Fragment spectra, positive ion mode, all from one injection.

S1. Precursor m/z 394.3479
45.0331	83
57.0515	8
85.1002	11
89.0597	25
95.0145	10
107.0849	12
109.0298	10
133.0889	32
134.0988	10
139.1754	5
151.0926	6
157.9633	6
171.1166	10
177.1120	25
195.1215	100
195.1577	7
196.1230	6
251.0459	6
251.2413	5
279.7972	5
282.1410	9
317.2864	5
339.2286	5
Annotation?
Ion C21H48NO5+, likely [M+NH4]+ of C21H44O5; structure open. Likely class: Organooxygen compounds. A better scan would help confirm this. (p = 0.91). Elutes at 1382 s.
Structure candidates for C21H44O5 [M+NH4]+, most likely first: 2-[2-[2-(2-tridecoxyethoxy)ethoxy]ethoxy]ethanol, CCCCCCCCCCCCCOCCOCCOCCOCCO 0.12; 2-[2-[2-(2-tridecan-7-yloxyethoxy)ethoxy]ethoxy]ethanol, CCCCCCC(CCCCCC)OCCOCCOCCOCCO 0.06; CCCCCCCCCCCC(C)OCCOCCOCCOCCO (in silico) 0.04; not listed 0.78
Peak assignments: 45.0331 C2H5O+; 85.1002 C6H13+; 107.0849 C8H11+; 195.1215 C8H19O5+ loss of C13H29N

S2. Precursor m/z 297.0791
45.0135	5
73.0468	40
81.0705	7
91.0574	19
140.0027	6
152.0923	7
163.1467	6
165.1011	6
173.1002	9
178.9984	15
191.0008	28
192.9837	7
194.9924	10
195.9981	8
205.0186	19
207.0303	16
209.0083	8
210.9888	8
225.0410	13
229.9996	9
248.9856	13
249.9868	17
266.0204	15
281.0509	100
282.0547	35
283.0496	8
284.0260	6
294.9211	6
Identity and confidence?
Reads as siloxane background ion. (p = 0.95). Elutes at 1383 s.

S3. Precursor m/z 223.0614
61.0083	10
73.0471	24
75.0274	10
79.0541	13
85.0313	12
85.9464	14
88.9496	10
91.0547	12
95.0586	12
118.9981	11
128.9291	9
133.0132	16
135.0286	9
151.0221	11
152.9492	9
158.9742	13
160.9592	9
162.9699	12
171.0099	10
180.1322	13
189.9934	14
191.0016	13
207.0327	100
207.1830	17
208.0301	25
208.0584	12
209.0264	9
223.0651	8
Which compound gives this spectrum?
Losses from the precursor: C6H10O5 to 61.0083. Small ions: 91.0547 C7H7+, 79.0541 C6H7+. Elutes at 1383 s.

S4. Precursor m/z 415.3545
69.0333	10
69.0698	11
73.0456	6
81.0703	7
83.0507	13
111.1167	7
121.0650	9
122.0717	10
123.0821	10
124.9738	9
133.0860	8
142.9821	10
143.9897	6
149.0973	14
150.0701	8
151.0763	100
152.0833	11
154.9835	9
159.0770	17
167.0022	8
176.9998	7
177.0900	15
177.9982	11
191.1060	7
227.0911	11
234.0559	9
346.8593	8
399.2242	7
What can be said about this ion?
Ion formula probably C28H47O2+. Elutes at 1391 s.

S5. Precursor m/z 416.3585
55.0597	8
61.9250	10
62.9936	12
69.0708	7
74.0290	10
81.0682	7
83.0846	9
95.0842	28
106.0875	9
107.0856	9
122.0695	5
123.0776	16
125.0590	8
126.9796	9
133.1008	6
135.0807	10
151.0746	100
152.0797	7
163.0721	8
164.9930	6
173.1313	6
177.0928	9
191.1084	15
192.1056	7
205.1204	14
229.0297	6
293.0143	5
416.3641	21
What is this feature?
Ion formula probably C28H47O2+. What was isolated is the M+1 isotope of that ion. (p = 0.67). Elutes at 1393 s.

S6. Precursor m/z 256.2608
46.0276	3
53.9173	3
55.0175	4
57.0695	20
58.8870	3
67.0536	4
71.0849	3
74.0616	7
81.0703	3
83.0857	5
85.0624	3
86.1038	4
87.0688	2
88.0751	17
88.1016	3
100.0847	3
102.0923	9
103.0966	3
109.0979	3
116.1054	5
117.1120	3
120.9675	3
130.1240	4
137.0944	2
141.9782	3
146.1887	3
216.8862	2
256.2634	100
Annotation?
[M+H]+ of C16H33NO; a weak lead is Palmitamide, CCCCCCCCCCCCCCCC(N)=O or something close to it. Elutes at 1400 s.

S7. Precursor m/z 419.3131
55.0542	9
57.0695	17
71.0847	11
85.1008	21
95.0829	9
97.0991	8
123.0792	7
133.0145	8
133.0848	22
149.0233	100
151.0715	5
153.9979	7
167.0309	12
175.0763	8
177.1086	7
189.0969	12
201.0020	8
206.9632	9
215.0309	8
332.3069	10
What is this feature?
Ion C26H43O4+, likely [M+H]+ of C26H42O4; structure open. Likely class: Benzene and substituted derivatives. (p = 0.70). Elutes at 1417 s.
Peak assignments: 55.0542 C4H7+; 57.0695 C4H9+; 71.0847 C5H11+; 85.1008 C6H13+; 123.0792 C8H11O+; 149.0233 C8H5O3+; 175.0763 C11H11O2+; 332.3069 C23H40O+•

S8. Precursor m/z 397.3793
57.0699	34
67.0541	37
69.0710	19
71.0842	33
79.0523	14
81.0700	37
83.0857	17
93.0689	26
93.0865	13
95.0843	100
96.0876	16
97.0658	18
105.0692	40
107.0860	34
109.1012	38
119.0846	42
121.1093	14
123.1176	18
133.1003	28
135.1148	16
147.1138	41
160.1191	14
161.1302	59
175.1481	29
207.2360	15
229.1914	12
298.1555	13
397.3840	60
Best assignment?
Composition C29H49+; not identified further. A better scan would help confirm this. (p = 0.90). Elutes at 1420 s.
Peak assignments: 57.0699 C4H9+; 67.0541 C5H7+; 71.0842 C5H11+; 81.0700 C6H9+; 83.0857 C6H11+; 93.0689 C7H9+; 95.0843 C7H11+; 105.0692 C8H9+; 107.0860 C8H11+; 109.1012 C8H13+; 119.0846 C9H11+; 123.1176 C9H15+; 133.1003 C10H13+; 175.1481 C13H19+; 397.3840 C29H49+ (precursor)

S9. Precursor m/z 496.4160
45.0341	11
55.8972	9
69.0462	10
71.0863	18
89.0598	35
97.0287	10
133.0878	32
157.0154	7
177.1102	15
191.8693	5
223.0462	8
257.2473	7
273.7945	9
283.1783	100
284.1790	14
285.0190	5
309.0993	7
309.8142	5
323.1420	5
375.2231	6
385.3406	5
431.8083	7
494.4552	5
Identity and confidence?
Ion formula probably C26H58NO7+. A better scan would help confirm this. Some main peaks are unassigned, so the spectrum may be mixed. Elutes at 1447 s.

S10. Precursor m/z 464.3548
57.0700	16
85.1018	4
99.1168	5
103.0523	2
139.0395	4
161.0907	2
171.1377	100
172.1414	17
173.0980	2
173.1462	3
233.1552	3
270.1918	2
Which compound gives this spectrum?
Ion formula probably C24H50NO7+. A better scan would help confirm this. (p = 0.85). Elutes at 1451 s.
Structure candidates for C24H46O7 [M+NH4]+, most likely first: Tetraethylene glycol di(2-ethylhexanoate), CCCCC(CC)C(=O)OCCOCCOCCOCCOC(=O)C(CC)CCCC 0.16; 2-[2-[2-(2-octanoyloxyethoxy)ethoxy]ethoxy]ethyl octanoate, CCCCCCCC(=O)OCCOCCOCCOCCOC(=O)CCCCCCC 0.03; not listed 0.81
Peak assignments: 57.0700 C4H9+; 99.1168 C7H15+; 171.1377 C10H19O2+

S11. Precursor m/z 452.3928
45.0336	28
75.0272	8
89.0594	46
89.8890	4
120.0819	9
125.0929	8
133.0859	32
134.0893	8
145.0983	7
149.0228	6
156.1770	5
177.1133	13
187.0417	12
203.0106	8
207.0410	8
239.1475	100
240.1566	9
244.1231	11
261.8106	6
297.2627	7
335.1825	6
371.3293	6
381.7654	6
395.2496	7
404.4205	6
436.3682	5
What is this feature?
Ion formula probably C24H54NO6+. A better scan would help confirm this. (p = 0.73). Elutes at 1451 s.
Structure candidates for C24H50O6 [M+NH4]+, most likely first: CCCCCCCCCCCCCCOCCOCCOCCOCCOCCO 0.27; CCCCCCCOCCOCCOCCOCCOCCOCCCCCCC 0.06; not listed 0.67
Peak assignments: 45.0336 C2H5O+; 239.1475 C10H23O6+

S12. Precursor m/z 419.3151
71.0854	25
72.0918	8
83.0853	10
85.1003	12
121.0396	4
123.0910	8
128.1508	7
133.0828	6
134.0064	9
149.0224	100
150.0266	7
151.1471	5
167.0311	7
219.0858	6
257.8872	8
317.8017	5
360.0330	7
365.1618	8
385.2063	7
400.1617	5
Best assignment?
Ion C26H43O4+, likely [M+H]+ of C26H42O4; structure open. Likely class: Benzene and substituted derivatives. (p = 0.83). Elutes at 1457 s.
Structure candidates for C26H42O4 [M+H]+, most likely first: Diisononyl phthalate, CC(C)CCCCCCOC(=O)c1ccccc1C(=O)OCCCCCCC(C)C 0.09; Octyl decyl phthalate, CCCCCCCCCCOC(=O)c1ccccc1C(=O)OCCCCCCCC 0.06; Dinonyl phthalate, CCCCCCCCCOC(=O)c1ccccc1C(=O)OCCCCCCCCC 0.03; not listed 0.82
Peak assignments: 71.0854 C5H11+; 83.0853 C6H11+; 85.1003 C6H13+; 149.0224 C8H5O3+; 151.1471 C11H19+

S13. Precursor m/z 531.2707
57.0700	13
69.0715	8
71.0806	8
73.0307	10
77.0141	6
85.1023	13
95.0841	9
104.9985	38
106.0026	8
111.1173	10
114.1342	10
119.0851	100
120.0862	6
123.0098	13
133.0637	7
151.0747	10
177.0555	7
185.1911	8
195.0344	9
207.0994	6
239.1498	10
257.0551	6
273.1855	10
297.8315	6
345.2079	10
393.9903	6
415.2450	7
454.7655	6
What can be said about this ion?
Small ions: 119.0851 C9H11+, 111.1173 C8H15+, 57.0700 C4H9+. Elutes at 1457 s.

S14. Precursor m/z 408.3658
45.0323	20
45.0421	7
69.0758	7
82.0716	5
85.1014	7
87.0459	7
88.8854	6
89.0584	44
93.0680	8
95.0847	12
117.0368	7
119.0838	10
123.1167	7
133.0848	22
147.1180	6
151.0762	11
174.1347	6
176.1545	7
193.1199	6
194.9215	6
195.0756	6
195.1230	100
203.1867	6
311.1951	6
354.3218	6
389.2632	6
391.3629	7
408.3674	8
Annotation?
Ion C22H50NO5+, likely [M+NH4]+ of C22H46O5; structure open. Likely class: Organooxygen compounds. A better scan would help confirm this. (p = 0.79). Elutes at 1463 s.
Structure candidates for C22H46O5 [M+NH4]+, most likely first: 2-[2-[2-(2-tetradecoxyethoxy)ethoxy]ethoxy]ethanol, CCCCCCCCCCCCCCOCCOCCOCCOCCO 0.24; not listed 0.76
Peak assignments: 45.0323 C2H5O+; 85.1014 C6H13+; 95.0847 C7H11+; 123.1167 C9H15+; 195.1230 C8H19O5+; 408.3674 C22H50NO5+ (precursor)

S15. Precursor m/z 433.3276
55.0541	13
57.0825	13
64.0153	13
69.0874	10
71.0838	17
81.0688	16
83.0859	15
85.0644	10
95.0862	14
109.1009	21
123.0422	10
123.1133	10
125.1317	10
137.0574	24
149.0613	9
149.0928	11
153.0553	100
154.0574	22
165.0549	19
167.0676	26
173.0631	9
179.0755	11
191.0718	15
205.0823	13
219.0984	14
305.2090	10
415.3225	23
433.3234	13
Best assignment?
Ion formula probably C27H45O4+. (p = 0.51). Elutes at 1471 s.
Peak assignments: 55.0541 C4H7+; 81.0688 C6H9+; 83.0859 C6H11+; 85.0644 C5H9O+; 95.0862 C7H11+; 109.1009 C8H13+; 125.1317 C9H17+; 153.0553 C8H9O3+; 165.0549 C9H9O3+; 305.2090 C19H29O3+ loss of C8H16O; 415.3225 C27H43O3+ loss of H2O

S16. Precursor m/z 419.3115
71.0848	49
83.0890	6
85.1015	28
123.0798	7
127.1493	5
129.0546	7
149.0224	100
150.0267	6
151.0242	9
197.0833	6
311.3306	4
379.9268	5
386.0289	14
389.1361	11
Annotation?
Small ions: 85.1015 C6H13+, 71.0848 C5H11+. Ranked ion formulas (unconfirmed): C26H43O4+ (57% of fragment height); C24H44NaO4+ (57% of fragment height). Elutes at 1483 s.

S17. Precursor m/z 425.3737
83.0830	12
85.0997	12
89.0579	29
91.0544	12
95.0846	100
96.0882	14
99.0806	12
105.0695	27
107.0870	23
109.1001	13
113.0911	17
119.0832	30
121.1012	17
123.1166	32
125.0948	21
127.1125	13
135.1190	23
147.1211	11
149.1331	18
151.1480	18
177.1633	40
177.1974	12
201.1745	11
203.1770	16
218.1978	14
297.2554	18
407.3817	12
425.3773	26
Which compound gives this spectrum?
Composition C30H49O+; not identified further. A better scan would help confirm this. (p = 0.95). Elutes at 1493 s.
Structure candidates for C30H48O [M+H]+, most likely first: Lupenone, C=C(C)C1CCC2(C)CCC3(C)C(CCC4C5(C)CCC(=O)C(C)(C)C5CCC43C)C12 0.15; 17(21)-Hopen-6-one, CC(C)C1=C2CCC3(C)C(CCC4C5(C)CCCC(C)(C)C5C(=O)CC43C)C2(C)CC1 0.03; not listed 0.82
Peak assignments: 91.0544 C7H7+; 95.0846 C7H11+; 99.0806 C6H11O+; 105.0695 C8H9+; 109.1001 C8H13+; 121.1012 C9H13+; 123.1166 C9H15+; 125.0948 C8H13O+; 127.1125 C8H15O+; 149.1331 C11H17+; 151.1480 C11H19+; 177.1633 C13H21+; 297.2554 C22H33+ loss of C8H16O; 425.3773 C30H49O+ (precursor)

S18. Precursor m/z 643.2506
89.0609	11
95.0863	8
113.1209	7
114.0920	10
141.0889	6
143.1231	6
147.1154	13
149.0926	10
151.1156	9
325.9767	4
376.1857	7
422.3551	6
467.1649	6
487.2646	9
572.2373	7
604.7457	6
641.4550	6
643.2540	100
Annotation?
Ion C36H36N4NaO6+, likely [M+Na]+ of C36H36N4O6; structure open. Likely class: Tetrapyrroles and derivatives. Another ion of the same compound would help confirm this. (p = 0.74). Elutes at 1514 s.
Peak assignments: 95.0863 C7H11+; 114.0920 C6H12NO+; 141.0889 C6H14NaO2+; 147.1154 C11H15+; 572.2373 C35H35NNaO5+ loss of CHN3O; 643.2540 C36H36N4NaO6+ (precursor)

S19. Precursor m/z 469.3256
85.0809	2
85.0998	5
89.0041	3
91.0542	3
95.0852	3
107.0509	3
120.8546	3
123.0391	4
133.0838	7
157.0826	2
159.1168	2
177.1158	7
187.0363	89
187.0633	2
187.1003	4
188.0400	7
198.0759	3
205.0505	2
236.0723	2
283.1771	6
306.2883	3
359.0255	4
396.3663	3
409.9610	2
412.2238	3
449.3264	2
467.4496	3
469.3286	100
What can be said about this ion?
Ion formula probably C30H45O4+. A better scan would help confirm this. Elutes at 1518 s.

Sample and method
Organism: Nepenthes x ventrata
MS platform: Bruker Daltonics maXis series
Material: leaf blade
Time: 72 h
Treatment: untreated (no prey)
Extract: polar (methanol buffer)
Method: diluted 1:10 injection, positive mode
Study: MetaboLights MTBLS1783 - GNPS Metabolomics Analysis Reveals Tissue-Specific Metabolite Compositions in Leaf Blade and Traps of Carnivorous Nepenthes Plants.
